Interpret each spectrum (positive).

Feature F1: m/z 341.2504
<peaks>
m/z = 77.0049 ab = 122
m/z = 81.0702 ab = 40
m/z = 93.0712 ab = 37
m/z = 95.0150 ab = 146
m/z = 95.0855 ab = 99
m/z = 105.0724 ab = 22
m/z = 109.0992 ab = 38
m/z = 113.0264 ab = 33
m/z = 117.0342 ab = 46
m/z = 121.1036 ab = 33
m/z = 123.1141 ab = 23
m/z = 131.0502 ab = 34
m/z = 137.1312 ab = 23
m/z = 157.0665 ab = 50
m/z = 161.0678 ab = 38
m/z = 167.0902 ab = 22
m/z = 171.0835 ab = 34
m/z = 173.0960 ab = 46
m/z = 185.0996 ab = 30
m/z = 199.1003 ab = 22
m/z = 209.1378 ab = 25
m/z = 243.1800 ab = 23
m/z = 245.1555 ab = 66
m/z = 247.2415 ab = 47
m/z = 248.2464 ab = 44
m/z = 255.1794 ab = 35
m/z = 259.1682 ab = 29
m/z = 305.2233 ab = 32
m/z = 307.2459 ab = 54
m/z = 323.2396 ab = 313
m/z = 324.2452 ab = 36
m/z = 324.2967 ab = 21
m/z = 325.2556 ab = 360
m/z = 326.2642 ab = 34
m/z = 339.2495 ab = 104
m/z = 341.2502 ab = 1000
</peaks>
C20H37O2S+; most likely C20H36O2S as [M+H]+. No structure assigned. Elutes at 5.5 min.

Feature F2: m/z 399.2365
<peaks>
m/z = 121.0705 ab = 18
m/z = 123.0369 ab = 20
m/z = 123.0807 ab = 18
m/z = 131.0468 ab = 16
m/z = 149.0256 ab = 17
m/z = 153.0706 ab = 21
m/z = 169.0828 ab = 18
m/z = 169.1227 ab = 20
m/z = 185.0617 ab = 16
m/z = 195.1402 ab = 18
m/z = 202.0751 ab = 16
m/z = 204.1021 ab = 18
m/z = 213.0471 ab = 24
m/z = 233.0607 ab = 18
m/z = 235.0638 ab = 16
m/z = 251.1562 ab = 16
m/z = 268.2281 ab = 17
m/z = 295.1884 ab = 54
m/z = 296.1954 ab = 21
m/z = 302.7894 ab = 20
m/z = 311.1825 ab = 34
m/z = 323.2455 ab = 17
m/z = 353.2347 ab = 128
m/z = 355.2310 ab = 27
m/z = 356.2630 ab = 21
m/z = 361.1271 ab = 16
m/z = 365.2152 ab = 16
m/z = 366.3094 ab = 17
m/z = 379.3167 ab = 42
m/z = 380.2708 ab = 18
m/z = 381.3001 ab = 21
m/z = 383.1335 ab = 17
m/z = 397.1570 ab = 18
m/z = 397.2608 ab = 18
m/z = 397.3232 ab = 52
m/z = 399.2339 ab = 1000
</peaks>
By mass alone: 169.1227 C10H17O2+, 123.0807 C8H11O+. No formula scored well. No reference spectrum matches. Elutes at 5.3 min.

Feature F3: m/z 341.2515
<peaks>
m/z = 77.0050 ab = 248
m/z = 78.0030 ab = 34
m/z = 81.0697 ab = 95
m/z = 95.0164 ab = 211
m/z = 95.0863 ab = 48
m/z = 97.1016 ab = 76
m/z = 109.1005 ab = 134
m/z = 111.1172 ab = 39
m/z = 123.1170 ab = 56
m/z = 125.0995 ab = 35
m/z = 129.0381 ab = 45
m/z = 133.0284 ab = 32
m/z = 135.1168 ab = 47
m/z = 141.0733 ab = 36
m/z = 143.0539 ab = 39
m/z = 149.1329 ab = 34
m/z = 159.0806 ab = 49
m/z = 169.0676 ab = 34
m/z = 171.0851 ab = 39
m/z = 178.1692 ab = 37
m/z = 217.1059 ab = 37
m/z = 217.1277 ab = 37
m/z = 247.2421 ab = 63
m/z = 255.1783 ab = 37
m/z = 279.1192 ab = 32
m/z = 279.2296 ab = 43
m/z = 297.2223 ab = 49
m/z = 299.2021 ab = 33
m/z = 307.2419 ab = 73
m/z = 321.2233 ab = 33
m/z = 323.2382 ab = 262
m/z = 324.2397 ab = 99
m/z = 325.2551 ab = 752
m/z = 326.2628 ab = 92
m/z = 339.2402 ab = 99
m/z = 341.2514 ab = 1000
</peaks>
C20H37O2S+; most likely C20H36O2S as [M+H]+. No structure assigned. Elutes at 5.4 min.

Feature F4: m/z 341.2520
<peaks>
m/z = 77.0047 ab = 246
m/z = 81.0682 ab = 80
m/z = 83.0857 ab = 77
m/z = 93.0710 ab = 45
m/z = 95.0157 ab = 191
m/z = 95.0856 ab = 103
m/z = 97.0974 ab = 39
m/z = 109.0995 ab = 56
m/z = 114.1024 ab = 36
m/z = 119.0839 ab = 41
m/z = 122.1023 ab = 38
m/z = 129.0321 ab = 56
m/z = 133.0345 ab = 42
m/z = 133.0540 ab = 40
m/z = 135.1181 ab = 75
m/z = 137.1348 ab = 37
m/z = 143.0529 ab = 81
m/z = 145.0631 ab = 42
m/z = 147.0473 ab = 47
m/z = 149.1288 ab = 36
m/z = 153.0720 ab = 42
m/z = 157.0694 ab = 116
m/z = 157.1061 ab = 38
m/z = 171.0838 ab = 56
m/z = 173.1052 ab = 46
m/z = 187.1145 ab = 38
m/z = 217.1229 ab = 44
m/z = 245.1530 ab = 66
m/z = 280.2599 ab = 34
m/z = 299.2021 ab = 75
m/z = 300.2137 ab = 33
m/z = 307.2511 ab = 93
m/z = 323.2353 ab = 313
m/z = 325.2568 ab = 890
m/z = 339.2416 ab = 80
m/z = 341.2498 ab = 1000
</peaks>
C20H37O2S+; most likely C20H36O2S as [M+H]+. No structure assigned. Elutes at 5.4 min.

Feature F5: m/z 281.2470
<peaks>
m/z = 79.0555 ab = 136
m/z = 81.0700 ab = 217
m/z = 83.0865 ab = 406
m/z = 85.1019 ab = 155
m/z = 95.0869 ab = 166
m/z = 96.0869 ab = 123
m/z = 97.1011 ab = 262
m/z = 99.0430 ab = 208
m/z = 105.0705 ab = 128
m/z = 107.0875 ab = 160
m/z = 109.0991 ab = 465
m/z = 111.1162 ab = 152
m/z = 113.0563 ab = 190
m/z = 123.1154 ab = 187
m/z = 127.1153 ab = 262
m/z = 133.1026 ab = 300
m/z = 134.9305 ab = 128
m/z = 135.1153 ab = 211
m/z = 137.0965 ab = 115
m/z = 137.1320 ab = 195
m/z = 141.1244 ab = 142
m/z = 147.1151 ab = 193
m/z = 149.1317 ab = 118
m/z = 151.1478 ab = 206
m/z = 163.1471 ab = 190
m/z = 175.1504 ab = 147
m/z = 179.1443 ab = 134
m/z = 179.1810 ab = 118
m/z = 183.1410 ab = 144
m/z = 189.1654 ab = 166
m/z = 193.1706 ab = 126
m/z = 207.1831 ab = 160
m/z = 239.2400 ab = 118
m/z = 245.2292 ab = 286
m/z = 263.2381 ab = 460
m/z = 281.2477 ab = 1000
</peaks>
Ion formula C18H33O2+; adduct and structure open. This scan alone may not settle the call. Elutes at 5.3 min.

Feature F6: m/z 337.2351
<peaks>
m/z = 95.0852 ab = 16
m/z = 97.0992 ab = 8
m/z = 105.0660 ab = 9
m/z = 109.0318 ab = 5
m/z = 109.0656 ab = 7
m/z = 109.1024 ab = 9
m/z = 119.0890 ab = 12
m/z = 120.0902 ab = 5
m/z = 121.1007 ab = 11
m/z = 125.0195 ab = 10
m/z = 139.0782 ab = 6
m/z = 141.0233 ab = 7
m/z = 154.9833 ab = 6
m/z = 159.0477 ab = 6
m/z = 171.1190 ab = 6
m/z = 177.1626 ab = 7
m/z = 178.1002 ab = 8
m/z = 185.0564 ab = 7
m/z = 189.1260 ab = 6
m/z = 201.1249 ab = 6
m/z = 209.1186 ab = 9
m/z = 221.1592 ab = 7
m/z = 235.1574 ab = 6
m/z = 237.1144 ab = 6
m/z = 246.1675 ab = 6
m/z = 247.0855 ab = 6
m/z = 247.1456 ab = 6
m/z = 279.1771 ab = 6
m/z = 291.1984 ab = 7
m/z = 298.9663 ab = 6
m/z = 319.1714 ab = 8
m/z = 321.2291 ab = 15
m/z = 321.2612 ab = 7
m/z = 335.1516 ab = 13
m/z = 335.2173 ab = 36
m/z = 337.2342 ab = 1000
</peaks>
Ion formula probably C20H33O4+. This scan alone may not settle the call. Elutes at 5.5 min.

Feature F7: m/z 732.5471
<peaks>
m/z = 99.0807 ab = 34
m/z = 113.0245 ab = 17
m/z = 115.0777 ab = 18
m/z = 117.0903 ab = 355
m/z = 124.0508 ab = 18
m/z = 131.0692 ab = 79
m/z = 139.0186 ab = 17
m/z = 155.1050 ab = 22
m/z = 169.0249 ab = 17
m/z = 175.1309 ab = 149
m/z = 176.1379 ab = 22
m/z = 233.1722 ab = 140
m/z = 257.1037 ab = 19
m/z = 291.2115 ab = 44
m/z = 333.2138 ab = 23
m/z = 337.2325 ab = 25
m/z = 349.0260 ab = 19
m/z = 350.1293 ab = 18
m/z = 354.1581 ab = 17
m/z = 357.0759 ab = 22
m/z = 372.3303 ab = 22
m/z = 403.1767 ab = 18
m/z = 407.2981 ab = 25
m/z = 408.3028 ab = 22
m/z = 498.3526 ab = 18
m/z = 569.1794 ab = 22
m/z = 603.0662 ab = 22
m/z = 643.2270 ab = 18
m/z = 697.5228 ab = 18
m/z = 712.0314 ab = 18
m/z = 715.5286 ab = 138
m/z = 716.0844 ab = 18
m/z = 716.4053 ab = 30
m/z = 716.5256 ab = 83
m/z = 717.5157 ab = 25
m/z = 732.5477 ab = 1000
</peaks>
Likely PPG (12), CC(O)COC(C)COC(C)COC(C)COC(C)COC(C)COC(C)COC(C)COC(C)COC(C)COC(C)COC(C)CO (C36H74O13, [M+NH4]+). Elutes at 5.5 min.

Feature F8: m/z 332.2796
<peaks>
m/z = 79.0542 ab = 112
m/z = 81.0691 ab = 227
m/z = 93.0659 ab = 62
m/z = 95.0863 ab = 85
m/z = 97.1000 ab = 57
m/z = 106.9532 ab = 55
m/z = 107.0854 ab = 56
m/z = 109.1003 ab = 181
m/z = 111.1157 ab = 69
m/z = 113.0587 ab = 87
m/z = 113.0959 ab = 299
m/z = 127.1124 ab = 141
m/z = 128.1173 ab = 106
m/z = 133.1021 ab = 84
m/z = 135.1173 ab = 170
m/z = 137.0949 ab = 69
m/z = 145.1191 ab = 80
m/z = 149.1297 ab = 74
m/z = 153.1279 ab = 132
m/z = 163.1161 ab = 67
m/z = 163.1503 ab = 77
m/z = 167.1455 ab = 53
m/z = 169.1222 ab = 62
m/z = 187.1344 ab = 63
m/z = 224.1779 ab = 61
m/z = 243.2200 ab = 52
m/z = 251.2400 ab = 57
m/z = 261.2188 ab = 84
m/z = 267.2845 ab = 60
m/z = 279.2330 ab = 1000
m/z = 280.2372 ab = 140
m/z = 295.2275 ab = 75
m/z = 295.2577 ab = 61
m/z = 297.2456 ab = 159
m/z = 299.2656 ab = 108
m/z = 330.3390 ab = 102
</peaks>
Ion formula probably C18H38NO4+. Elutes at 5.5 min.
Peaks: 79.0542 C6H7+ | 81.0691 C6H9+ | 95.0863 C7H11+ | 97.1000 C7H13+ | 107.0854 C8H11+ | 109.1003 C8H13+ | 111.1157 C8H15+ | 113.0587 C6H9O2+ | 113.0959 C7H13O+ | 127.1124 C8H15O+ | 135.1173 C10H15+ | 137.0949 C9H13O+ | 153.1279 C10H17O+ | 169.1222 C10H17O2+ | 279.2330 C18H31O2+

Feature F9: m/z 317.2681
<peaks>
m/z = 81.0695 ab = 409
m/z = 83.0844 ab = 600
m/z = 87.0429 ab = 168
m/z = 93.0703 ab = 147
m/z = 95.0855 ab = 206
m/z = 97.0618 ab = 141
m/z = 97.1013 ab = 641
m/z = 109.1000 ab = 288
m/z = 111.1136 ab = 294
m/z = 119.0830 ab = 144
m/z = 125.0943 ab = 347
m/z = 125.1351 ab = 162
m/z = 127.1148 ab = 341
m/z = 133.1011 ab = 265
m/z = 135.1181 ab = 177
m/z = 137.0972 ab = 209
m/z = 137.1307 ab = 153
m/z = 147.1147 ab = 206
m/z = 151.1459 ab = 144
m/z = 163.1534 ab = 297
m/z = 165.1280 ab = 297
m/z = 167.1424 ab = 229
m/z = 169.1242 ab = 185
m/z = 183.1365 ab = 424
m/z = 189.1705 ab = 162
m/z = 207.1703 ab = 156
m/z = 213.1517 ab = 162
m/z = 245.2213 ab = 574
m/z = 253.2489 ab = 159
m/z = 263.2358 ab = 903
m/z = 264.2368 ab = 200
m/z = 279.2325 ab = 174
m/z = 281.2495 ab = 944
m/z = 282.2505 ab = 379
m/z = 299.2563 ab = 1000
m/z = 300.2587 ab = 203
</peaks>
Ion formula C18H37O4+; adduct and structure open. Elutes at 5.4 min.

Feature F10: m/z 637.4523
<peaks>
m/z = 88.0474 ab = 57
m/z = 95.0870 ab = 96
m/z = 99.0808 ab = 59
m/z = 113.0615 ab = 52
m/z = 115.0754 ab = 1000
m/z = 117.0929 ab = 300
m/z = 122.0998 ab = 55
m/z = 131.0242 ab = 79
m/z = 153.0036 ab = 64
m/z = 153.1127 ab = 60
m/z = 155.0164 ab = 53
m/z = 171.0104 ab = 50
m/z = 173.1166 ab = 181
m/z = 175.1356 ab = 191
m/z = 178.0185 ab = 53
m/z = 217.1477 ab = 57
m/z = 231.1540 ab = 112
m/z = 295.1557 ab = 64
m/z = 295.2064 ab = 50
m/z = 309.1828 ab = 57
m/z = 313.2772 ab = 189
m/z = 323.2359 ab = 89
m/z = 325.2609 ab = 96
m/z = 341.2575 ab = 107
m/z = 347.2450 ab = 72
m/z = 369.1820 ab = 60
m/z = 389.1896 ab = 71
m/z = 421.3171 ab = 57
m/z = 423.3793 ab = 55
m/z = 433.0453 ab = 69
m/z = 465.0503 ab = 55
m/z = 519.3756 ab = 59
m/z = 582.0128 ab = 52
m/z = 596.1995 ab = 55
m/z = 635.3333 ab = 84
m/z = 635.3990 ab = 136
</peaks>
By mass alone: 153.1127 C7H13N4+, 115.0754 C6H11O2+, 99.0808 C6H11O+. No formula scored well. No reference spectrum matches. Elutes at 5.4 min.

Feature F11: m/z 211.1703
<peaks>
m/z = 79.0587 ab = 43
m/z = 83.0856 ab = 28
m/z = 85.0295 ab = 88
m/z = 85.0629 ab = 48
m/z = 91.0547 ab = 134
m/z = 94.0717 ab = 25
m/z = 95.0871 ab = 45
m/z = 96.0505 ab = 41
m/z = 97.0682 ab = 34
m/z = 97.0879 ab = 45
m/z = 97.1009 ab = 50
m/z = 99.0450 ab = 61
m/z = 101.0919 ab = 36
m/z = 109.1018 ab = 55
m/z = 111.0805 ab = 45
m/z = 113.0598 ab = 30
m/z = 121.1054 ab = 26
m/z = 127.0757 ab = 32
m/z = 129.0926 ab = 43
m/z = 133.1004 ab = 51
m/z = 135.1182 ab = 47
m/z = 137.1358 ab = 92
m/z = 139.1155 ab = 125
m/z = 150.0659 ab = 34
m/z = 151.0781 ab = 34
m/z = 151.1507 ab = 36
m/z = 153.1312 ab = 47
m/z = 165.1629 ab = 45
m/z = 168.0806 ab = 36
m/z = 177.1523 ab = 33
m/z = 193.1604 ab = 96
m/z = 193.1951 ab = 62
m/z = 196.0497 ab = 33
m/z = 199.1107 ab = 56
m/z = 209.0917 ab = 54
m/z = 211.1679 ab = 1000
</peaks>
Ion formula probably C13H23O2+. Elutes at 5.3 min.

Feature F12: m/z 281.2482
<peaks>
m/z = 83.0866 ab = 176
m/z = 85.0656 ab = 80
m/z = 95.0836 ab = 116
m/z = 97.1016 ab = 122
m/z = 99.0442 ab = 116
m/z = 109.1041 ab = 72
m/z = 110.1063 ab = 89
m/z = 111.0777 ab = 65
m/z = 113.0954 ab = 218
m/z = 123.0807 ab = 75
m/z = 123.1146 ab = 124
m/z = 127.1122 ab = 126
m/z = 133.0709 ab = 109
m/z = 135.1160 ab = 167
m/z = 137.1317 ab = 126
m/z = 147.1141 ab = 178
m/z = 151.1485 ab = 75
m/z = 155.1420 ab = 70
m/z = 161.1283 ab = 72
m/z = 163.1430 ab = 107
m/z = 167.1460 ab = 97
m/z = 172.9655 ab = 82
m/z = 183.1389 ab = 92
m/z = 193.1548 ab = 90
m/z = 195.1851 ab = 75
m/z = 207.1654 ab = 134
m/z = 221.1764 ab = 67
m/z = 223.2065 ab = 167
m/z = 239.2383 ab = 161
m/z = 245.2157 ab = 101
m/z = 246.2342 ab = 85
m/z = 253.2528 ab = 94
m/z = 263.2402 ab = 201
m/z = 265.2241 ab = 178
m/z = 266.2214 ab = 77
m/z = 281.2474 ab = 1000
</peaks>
Ion formula C18H33O2+; adduct and structure open. Possibly formed in the source. Elutes at 5.3 min.

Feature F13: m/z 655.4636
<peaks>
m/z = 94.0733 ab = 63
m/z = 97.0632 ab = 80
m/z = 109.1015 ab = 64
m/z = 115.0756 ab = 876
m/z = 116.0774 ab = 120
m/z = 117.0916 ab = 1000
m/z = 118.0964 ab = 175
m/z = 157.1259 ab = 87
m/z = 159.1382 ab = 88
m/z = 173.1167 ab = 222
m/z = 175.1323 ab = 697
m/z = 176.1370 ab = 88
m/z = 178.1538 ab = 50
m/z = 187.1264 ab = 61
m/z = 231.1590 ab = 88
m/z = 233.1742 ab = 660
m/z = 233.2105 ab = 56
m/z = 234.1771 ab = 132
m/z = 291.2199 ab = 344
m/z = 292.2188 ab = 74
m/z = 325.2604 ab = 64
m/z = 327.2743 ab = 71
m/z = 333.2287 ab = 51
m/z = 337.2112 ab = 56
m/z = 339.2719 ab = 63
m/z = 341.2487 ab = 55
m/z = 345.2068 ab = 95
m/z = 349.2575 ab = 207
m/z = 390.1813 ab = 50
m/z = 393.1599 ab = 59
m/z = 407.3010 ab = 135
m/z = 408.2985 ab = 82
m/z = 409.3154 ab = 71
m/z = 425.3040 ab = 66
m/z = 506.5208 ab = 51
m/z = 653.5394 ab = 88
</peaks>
By mass alone: 159.1382 C9H19O2+, 117.0916 C6H13O2+, 115.0756 C6H11O2+, 109.1015 C8H13+. No formula scored well. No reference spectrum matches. Elutes at 5.4 min.

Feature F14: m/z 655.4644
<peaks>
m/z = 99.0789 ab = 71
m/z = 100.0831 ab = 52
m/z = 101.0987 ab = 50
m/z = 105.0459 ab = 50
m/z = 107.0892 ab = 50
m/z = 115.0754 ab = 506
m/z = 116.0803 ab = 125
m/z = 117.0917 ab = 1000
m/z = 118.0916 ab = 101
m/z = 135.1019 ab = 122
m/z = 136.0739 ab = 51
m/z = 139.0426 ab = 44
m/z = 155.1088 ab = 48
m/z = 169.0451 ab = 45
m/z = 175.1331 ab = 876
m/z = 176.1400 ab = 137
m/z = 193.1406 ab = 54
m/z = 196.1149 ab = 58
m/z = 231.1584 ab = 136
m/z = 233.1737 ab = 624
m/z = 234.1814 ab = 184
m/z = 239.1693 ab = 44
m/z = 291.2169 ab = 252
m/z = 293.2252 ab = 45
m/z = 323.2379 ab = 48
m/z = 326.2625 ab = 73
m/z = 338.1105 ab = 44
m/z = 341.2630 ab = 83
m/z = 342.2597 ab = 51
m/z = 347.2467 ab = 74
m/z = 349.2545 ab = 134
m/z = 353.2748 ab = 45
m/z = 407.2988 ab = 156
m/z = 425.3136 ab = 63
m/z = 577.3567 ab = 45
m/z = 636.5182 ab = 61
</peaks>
By mass alone: 135.1019 C6H15O3+, 117.0917 C6H13O2+, 115.0754 C6H11O2+. No formula scored well. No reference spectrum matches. Elutes at 5.4 min.

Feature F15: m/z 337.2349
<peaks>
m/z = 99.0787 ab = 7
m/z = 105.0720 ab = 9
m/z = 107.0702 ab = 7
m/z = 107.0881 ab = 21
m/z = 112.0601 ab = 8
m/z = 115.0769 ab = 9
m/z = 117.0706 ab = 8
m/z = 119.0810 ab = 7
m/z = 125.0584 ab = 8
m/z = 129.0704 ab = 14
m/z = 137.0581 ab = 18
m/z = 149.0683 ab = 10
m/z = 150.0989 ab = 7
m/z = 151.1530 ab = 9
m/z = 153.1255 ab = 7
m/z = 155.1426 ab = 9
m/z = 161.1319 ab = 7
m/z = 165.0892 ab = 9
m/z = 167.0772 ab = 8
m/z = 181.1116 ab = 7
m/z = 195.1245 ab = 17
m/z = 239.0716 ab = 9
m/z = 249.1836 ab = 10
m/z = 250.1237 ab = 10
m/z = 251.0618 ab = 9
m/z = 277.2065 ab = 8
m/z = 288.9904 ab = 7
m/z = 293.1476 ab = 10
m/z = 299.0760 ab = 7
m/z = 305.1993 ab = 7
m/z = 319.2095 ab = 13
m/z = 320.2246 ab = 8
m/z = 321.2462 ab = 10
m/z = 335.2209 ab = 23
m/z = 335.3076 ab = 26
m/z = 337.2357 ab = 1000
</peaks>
Ion formula probably C20H33O4+. This scan alone may not settle the call. Elutes at 5.5 min.

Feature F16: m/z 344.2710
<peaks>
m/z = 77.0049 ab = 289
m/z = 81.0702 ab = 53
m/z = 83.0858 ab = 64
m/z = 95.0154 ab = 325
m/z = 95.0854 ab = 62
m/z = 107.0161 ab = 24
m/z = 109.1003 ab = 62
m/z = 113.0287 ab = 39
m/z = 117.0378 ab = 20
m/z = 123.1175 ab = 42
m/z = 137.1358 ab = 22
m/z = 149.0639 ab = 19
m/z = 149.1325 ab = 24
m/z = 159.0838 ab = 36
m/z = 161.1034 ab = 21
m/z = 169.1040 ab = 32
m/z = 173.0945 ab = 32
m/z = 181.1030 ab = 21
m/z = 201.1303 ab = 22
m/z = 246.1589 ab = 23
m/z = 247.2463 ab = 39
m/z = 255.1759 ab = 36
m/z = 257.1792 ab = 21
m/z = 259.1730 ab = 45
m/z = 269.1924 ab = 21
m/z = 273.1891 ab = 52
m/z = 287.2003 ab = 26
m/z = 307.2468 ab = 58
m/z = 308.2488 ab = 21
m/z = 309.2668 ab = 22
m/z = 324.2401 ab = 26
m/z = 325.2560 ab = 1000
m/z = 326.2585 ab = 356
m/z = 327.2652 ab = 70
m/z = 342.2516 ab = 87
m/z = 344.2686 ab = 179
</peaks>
By mass alone: 109.1003 C8H13+, 95.0854 C7H11+, 83.0858 C6H11+, 81.0702 C6H9+. No formula scored well. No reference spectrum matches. Elutes at 5.3 min.

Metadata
MS platform: maXis
Study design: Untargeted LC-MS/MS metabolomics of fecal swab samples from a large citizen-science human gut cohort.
Run type: blank
Dataset: AmericanGut3K dataset
Tags: Fecal
